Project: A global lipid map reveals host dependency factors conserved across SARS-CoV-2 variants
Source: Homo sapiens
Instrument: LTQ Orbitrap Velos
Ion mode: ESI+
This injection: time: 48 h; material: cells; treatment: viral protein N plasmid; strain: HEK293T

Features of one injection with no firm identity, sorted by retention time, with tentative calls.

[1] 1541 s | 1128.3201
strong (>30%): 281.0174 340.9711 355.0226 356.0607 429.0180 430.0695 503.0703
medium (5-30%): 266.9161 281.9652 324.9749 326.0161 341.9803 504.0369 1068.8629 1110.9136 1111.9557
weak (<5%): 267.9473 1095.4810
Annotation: Reads as siloxane background ion. This scan alone may not settle the call. (p = 0.93)

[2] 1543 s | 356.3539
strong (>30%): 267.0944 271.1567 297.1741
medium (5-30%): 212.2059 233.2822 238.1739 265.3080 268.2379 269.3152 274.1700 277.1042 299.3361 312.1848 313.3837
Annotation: The ion is C22H46NO2+. Much of the strong signal is not assigned to this ion.

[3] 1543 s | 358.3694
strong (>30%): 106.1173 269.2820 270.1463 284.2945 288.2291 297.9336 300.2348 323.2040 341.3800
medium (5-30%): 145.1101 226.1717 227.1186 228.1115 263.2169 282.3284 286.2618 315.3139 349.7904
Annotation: Tentative composition C22H48NO2+.

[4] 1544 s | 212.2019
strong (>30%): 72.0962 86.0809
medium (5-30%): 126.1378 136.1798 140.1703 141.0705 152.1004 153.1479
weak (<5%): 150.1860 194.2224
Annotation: Tentative composition C13H26NO+. Much of the strong signal is not assigned to this ion.

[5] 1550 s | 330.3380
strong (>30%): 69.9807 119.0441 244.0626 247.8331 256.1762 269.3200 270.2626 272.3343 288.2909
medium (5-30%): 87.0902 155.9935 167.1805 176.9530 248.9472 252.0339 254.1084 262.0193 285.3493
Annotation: The ion is C20H44NO2+. Much of the strong signal is not assigned to this ion.

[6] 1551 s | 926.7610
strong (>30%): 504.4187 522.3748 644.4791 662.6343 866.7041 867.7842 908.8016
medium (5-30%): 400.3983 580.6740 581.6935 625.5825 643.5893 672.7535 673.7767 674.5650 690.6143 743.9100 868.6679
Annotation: Tentative composition C54H105NO8P+. Another ion of the same compound would help confirm this.

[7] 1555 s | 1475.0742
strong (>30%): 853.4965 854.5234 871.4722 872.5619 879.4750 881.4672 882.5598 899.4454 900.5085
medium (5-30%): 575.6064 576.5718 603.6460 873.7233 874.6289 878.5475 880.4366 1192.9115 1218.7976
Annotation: Tentative composition C81H154NO17P2+. This scan alone may not settle the call. Much of the strong signal is not assigned to this ion.

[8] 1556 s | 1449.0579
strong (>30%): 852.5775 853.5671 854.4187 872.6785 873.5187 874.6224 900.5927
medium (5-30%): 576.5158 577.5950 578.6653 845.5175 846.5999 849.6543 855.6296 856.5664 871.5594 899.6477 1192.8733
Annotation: Tentative composition C79H152NO17P2+. Much of the strong signal is not assigned to this ion.

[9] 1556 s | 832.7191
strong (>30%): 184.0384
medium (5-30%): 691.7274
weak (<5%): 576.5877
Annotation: Tentative composition C48H99NO7P+. This scan alone may not settle the call. (p = 0.70).
Peak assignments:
- 184.0384 = C4H11NO5P+

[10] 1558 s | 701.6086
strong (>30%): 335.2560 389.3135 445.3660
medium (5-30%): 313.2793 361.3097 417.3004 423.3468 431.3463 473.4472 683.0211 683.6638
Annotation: Tentative composition C43H82NaO5+. Another ion of the same compound would help confirm this.

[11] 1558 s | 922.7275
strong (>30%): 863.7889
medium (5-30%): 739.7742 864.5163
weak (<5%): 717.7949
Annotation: Tentative composition C52H102NNaO8P+. Another ion of the same compound would help confirm this. Much of the strong signal is not assigned to this ion.

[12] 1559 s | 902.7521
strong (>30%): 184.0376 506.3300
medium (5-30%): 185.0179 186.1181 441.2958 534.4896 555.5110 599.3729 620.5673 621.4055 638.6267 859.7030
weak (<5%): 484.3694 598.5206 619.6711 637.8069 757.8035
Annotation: Tentative composition C52H103NO8P+. What was isolated is the M+2 isotope of that ion.

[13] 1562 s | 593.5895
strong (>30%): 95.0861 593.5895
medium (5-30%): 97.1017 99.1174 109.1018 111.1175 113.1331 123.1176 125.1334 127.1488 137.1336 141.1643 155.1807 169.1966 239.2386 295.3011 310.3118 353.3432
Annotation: Tentative composition C39H77O3+. Another ion of the same compound would help confirm this. (p = 0.68).
Peak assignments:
- 95.0861 = C7H11+
- 97.1017 = C7H13+
- 99.1174 = C7H15+
- 109.1018 = C8H13+
- 111.1175 = C8H15+
- 113.1331 = C8H17+
- 123.1176 = C9H15+
- 125.1334 = C9H17+
- 127.1488 = C9H19+
- 137.1336 = C10H17+
- 141.1643 = C10H21+
- 155.1807 = C11H23+
- 169.1966 = C12H25+
- 239.2386 = C16H31O+
- 295.3011 = C20H39O+
- 353.3432 = C23H45O2+
- 593.5895 = precursor

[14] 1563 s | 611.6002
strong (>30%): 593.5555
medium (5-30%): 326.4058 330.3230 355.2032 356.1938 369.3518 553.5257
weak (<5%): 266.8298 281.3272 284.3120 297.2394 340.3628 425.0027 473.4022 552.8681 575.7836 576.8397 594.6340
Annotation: The ion is C39H79O4+. This scan alone may not settle the call. Much of the strong signal is not assigned to this ion.

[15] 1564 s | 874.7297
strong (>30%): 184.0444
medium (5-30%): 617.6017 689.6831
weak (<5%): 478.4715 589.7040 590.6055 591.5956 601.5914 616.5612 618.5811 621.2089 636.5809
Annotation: Tentative composition C50H101NO8P+. This scan alone may not settle the call. (p = 0.73).
Peak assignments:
- 617.6017 = C38H82O3P+
- 689.6831 = C46H89O3+

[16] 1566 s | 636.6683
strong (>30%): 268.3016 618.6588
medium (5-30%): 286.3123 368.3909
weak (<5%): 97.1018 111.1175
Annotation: Tentatively N-[(2S,3R)-3-hydroxyoctadecan-2-yl]tetracosanamide, CCCCCCCCCCCCCCCCCCCCCCCC(=O)NC(C)C(O)CCCCCCCCCCCCCCC or a related isomer (C42H85NO2, [M+H]+). (p = 0.53).
Peak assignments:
- 268.3016 = C18H38N+
- 286.3123 = C18H40NO+
- 368.3909 = C24H50NO+
- 618.6588 = C42H84NO+ loss of H2O
Ranked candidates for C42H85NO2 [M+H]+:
- N-[(2S,3R)-3-hydroxyoctadecan-2-yl]tetracosanamide, CCCCCCCCCCCCCCCCCCCCCCCC(=O)NC(C)C(O)CCCCCCCCCCCCCCC 53%
- N-(1-hydroxyoctadecan-2-yl)tetracosanamide, CCCCCCCCCCCCCCCCCCCCCCCC(=O)NC(CO)CCCCCCCCCCCCCCCC 5%
- none of these 42%

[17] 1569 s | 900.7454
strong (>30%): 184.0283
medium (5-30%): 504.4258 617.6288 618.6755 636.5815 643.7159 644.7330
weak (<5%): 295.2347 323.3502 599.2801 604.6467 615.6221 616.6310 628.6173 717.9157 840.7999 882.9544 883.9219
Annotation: The ion is C52H103NO8P+. This scan alone may not settle the call.

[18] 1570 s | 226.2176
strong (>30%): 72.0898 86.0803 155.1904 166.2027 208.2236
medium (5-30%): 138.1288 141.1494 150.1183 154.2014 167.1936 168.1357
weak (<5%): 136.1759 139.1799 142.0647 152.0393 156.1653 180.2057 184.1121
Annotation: Tentative composition C14H28NO+. This scan alone may not settle the call. Much of the strong signal is not assigned to this ion.

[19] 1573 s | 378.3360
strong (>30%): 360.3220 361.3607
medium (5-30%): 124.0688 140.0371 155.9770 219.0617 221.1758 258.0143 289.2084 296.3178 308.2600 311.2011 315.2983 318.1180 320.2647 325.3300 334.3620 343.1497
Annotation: The ion is C22H45NNaO2+. Another ion of the same compound would help confirm this. Much of the strong signal is not assigned to this ion.

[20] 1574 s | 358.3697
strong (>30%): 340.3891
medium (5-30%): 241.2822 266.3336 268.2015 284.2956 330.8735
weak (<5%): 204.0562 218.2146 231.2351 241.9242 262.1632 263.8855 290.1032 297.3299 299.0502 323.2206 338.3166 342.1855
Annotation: Tentative composition C22H48NO2+.

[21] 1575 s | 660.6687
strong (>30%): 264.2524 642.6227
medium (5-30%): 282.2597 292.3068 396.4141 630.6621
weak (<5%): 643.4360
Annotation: Tentative composition C44H86NO2+. This scan alone may not settle the call. Much of the strong signal is not assigned to this ion.

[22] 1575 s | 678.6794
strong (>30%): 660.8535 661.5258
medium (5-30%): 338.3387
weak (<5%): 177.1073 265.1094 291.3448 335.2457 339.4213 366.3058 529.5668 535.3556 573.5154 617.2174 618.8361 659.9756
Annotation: Tentative composition C44H88NO3+. This scan alone may not settle the call. Much of the strong signal is not assigned to this ion.

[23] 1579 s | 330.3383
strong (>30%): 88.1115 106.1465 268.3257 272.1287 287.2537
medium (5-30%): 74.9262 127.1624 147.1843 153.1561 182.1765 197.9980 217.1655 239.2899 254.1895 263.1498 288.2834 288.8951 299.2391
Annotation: Tentative composition C20H44NO2+. Much of the strong signal is not assigned to this ion.

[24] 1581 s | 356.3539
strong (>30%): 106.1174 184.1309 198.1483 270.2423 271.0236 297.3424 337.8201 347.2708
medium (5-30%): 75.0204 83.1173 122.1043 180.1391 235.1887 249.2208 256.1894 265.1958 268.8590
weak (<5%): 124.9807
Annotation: The ion is C22H46NO2+.

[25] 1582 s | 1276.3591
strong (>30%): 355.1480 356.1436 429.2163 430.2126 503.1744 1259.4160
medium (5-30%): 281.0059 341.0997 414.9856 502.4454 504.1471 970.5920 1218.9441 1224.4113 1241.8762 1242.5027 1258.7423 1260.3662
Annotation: Reads as siloxane background ion. This scan alone may not settle the call. (p = 0.93)
